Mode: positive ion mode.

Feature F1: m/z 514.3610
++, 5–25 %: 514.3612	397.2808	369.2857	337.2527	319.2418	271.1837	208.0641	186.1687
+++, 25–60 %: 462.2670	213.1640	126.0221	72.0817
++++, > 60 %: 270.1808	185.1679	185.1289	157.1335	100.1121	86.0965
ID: Low-mass fragments fit 100.1121 C6H14N+, 86.0965 C5H12N+, 72.0817 C4H10N+. Commonly read as 86.0965 (leucine or isoleucine immonium), though other structures fit. No confident formula. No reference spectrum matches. RT = 210 s

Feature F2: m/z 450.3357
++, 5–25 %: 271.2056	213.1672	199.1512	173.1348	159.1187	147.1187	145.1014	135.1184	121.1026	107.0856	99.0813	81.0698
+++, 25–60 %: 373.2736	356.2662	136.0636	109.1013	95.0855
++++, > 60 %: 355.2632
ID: Low-mass fragments fit 145.1014 C11H13+, 109.1013 C8H13+, 107.0856 C8H11+, 99.0813 C6H11O+, 95.0855 C7H11+, 81.0698 C6H9+. No confident formula. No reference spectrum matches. RT = 226 s

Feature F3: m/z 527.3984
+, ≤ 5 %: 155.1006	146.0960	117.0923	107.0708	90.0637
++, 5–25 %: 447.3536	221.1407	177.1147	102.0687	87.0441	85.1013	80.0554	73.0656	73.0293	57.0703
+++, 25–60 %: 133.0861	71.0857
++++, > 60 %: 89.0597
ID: Low-mass fragments fit 89.0597 C4H9O2+, 87.0441 C4H7O2+, 85.1013 C6H13+, 73.0656 C4H9O+, 73.0293 C3H5O2+, 71.0857 C5H11+, 57.0703 C4H9+. Commonly read as 89.0597 (polyethylene glycol unit), though other structures fit. No confident formula. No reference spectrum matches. RT = 371 s

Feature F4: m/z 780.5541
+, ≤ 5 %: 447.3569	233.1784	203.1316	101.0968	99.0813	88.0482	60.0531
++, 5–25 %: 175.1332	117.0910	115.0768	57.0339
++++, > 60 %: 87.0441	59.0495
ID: Low-mass fragments fit 87.0441 C4H7O2+, 59.0495 C3H7O+, 57.0339 C3H5O+. No confident formula. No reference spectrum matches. RT = 386 s

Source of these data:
Species: Mus musculus
Instrument: Q-Exactive
Study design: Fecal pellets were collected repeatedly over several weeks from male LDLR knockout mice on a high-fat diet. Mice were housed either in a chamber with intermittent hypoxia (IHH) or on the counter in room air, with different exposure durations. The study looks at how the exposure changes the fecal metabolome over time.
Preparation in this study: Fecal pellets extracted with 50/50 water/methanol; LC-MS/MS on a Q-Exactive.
Extract: 50/50 water/methanol
Medium: high-fat diet
Genotype: LDLR knockout
Setting: On counter
Cage: 4
Treatment: room air control
Time: collection 7
Latitude and longitude as deposited: 32.84 N, 117.26 W
Material: feces
Dose: 8 weeks
Title: Mouse Fecal Metabolites
